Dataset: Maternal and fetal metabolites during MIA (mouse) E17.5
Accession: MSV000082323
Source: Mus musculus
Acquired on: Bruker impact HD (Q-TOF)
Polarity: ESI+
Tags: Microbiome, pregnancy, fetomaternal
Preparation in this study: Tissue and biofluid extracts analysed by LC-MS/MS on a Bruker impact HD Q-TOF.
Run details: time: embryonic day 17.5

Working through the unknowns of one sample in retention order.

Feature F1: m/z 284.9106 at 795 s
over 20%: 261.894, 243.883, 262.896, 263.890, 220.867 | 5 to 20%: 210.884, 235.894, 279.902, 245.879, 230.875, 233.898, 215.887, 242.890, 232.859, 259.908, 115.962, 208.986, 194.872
Likely inorganic or metal-containing ion. Confidence 0.80.

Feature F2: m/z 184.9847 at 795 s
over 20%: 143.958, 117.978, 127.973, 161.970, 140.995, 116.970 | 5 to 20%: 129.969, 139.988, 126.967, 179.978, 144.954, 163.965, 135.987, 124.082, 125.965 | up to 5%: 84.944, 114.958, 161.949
Likely inorganic or metal-containing ion. Confidence 0.80.

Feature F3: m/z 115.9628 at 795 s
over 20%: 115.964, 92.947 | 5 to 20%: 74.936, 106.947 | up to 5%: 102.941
Likely inorganic or metal-containing ion. Confidence 0.80.

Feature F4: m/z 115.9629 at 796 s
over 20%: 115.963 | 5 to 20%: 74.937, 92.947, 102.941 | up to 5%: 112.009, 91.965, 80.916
Likely inorganic or metal-containing ion. A better scan would help confirm this. Confidence 0.72.

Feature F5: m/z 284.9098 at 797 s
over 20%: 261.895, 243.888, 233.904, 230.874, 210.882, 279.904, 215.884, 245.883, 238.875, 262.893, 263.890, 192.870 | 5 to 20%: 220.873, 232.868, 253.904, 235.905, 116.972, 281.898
Likely inorganic or metal-containing ion. Confidence 0.65.

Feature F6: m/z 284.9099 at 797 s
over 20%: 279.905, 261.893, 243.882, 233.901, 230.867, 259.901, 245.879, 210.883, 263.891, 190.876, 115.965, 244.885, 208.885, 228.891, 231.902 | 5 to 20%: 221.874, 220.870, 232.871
Likely inorganic or metal-containing ion. Confidence 0.65.

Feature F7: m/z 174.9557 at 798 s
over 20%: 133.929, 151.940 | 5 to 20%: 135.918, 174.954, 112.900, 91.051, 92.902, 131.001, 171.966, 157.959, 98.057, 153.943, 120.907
Likely inorganic or metal-containing ion. Confidence 0.80.

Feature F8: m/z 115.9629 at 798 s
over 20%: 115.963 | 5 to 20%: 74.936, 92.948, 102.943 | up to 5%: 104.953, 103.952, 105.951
Likely inorganic or metal-containing ion. A better scan would help confirm this. Confidence 0.77.

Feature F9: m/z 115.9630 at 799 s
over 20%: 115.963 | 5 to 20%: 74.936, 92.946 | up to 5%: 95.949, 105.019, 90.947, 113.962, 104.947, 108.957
Likely inorganic or metal-containing ion. A better scan would help confirm this. Confidence 0.78.

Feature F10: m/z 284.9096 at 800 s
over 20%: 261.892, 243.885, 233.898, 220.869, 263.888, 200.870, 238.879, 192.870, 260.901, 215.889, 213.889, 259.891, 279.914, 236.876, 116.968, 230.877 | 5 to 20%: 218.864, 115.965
Likely inorganic or metal-containing ion. Confidence 0.65.

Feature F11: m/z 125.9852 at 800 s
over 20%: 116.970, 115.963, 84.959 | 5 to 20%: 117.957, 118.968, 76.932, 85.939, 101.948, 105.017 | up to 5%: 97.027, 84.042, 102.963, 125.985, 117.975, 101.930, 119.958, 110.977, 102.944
Likely inorganic or metal-containing ion. Confidence 0.80.

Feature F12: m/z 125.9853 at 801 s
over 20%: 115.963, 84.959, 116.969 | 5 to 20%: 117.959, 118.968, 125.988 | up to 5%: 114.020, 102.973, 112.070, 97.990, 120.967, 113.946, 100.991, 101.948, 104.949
Likely inorganic or metal-containing ion. Confidence 0.80.

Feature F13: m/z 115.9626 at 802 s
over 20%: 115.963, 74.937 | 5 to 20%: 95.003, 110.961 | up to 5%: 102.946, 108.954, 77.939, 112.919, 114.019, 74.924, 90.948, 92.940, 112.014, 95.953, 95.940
Likely inorganic or metal-containing ion. Confidence 0.65.

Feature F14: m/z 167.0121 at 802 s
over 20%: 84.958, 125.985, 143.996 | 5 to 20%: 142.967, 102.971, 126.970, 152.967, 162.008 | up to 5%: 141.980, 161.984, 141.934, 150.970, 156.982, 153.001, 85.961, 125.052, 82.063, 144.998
Likely inorganic or metal-containing ion. Confidence 0.80.

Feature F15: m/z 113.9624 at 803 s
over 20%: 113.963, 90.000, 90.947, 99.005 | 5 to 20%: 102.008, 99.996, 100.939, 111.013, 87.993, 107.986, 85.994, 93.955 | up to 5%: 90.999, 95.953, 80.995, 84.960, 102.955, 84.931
Probably not a sample metabolite as such: iron adduct ion, FeC2H4NO+. A better scan would help confirm this. Confidence 0.94.
